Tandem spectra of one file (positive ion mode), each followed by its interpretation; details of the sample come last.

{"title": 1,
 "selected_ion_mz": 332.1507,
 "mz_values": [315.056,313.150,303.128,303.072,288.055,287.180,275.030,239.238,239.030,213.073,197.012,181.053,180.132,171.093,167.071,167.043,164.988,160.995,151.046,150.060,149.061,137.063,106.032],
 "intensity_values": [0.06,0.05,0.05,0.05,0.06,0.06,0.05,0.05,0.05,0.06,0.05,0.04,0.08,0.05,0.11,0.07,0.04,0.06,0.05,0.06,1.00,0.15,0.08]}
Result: Composition C18H22NO5+; not identified further. A better scan would help confirm this. Eluted at 2.1 min.
Peak assignments: 149.061 C9H9O2+ loss of C9H13NO3 | 167.071 C9H11O3+ loss of C9H11NO2

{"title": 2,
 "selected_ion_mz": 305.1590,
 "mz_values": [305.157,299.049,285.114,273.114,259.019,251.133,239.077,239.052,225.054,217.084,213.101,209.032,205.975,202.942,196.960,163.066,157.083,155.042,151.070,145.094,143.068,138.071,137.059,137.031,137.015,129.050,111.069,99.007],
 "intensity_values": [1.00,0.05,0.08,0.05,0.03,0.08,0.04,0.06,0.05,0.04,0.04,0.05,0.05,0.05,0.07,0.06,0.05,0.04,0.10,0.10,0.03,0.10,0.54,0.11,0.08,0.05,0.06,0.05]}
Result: Tentative composition C12H26NaO7+. This ion alone may not settle the call. Eluted at 2.1 min.

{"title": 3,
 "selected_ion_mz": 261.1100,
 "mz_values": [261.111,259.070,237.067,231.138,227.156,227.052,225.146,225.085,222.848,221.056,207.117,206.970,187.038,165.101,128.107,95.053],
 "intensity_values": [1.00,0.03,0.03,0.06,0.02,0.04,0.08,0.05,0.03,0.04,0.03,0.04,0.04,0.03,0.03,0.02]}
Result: Tentative composition C13H18NaO4+. This ion alone may not settle the call. Eluted at 2.0 min.

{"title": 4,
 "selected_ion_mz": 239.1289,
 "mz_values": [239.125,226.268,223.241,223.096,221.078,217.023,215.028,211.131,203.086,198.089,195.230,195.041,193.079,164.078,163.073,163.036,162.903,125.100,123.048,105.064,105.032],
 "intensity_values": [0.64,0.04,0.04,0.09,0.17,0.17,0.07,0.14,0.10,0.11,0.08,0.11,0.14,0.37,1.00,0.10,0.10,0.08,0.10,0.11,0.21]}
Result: Composition C13H19O4+; not identified further. A better scan would help confirm this. Much of the strong signal is not assigned to this ion. Eluted at 2.1 min.

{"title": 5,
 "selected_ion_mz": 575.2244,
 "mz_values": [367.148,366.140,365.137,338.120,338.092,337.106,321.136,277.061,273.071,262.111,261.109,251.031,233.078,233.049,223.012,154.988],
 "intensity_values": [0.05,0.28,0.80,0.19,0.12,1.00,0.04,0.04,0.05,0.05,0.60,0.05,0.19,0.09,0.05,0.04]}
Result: C31H36NaO9+; most likely C31H36O9 as [M+Na]+. No structure assigned. A better scan would help confirm this. Eluted at 2.1 min.
Peak assignments: 233.078 C11H14NaO4+ | 251.031 C13H8NaO4+ | 261.109 C13H18NaO4+ | 277.061 C19H10NaO+ | 321.136 C17H21O6+ | 367.148 C20H24NaO5+

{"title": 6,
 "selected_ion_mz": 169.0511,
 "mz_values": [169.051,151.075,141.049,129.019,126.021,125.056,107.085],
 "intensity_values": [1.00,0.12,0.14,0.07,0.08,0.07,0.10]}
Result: Tentative composition C8H9O4+. A better scan would help confirm this. Eluted at 1.9 min.

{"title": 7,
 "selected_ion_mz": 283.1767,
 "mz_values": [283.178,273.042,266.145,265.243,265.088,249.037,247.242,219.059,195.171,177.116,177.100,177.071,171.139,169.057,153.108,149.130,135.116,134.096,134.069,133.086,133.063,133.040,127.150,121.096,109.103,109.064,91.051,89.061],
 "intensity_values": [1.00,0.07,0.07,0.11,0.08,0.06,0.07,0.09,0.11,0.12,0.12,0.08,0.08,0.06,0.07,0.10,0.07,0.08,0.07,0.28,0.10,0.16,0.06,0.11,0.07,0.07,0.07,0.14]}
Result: Tentative composition C12H27O7+. A better scan would help confirm this. Eluted at 2.1 min.

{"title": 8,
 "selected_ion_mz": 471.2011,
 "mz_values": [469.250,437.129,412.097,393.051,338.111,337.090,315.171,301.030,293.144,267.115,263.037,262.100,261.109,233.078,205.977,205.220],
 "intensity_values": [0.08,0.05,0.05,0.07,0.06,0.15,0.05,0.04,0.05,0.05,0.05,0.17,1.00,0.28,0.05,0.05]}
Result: C24H32NaO8+; most likely C24H32O8 as [M+Na]+. No structure assigned. A better scan would help confirm this. Eluted at 1.8 min.
Peak assignments: 233.078 C11H14NaO4+ | 267.115 C21H15+ | 301.030 C13H10NaO7+ loss of C11H22O | 315.171 C21H24NaO+ loss of C3H8O7

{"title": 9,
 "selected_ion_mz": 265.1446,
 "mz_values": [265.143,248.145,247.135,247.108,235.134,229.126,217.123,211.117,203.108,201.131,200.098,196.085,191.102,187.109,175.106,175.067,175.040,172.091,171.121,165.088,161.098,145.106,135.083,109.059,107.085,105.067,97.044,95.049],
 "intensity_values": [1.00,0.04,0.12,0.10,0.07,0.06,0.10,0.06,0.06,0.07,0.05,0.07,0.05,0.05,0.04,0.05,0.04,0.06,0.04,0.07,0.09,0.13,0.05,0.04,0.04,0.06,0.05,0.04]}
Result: Composition C15H21O4+; not identified further. A better scan would help confirm this. Eluted at 2.1 min.

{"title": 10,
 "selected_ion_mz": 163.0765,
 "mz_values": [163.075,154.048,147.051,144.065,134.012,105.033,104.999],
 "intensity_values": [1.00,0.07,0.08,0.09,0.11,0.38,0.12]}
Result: Composition C10H11O2+; not identified further. A better scan would help confirm this. Eluted at 2.1 min.
Candidates, with the chance of each: Benzoylacetone, CC(=O)CC(=O)c1ccccc1 as [M+H]+, p=24% | Allyl benzoate, C=CCOC(=O)c1ccccc1 as [M+H]+, p=16% | 3-hydroxypropyl benzoate, O=C(OCCCO)c1ccccc1 as [M+H-H2O]+, p=4% | something else, p=56%
Peak assignments: 105.033 C7H5O+ loss of C3H6O | 163.075 C10H11O2+ precursor

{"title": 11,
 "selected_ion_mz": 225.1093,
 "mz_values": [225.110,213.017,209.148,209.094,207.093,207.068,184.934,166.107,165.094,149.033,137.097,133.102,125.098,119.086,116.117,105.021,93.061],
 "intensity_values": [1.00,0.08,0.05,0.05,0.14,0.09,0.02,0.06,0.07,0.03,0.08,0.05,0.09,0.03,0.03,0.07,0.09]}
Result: Tentative composition C10H18NaO4+. This spectrum alone may not be enough to confirm it. Eluted at 1.8 min.

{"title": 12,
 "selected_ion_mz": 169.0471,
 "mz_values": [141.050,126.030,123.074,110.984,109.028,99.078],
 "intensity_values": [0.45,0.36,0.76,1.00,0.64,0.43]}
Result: Tentative composition C8H9O4+. A better scan would help confirm this. Eluted at 1.9 min.

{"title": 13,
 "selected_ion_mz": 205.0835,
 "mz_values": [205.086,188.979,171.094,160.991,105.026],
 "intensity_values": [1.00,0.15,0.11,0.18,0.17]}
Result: Tentative composition C12H13O3+. A better scan would help confirm this. Eluted at 1.8 min.

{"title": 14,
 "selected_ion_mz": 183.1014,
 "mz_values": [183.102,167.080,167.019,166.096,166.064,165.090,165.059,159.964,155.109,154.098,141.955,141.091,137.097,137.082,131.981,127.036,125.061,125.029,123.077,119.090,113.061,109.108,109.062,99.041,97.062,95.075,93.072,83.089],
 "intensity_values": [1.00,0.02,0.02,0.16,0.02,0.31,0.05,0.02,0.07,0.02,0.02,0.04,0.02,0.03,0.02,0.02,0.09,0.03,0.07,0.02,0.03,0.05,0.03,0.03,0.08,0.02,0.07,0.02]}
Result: Composition C10H15O3+; not identified further. A better scan would help confirm this. Eluted at 1.9 min.

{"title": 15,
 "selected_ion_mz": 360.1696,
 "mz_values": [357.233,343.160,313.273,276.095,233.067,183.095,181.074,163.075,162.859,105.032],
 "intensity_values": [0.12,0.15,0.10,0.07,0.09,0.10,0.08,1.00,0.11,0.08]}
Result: Candidate ion formulas, none certain: C20H27NO3P+ (53% of fragment height). Eluted at 1.8 min.

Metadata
Organism: Homo sapiens
MS platform: maXis
Preparation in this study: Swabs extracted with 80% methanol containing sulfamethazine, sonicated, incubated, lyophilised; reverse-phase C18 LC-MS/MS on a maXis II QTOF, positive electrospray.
Clinical group: deceased
Extract: 80% methanol
Treatment: decomposition of donor body outdoors
Method: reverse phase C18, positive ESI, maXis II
Material: skin swab
Study: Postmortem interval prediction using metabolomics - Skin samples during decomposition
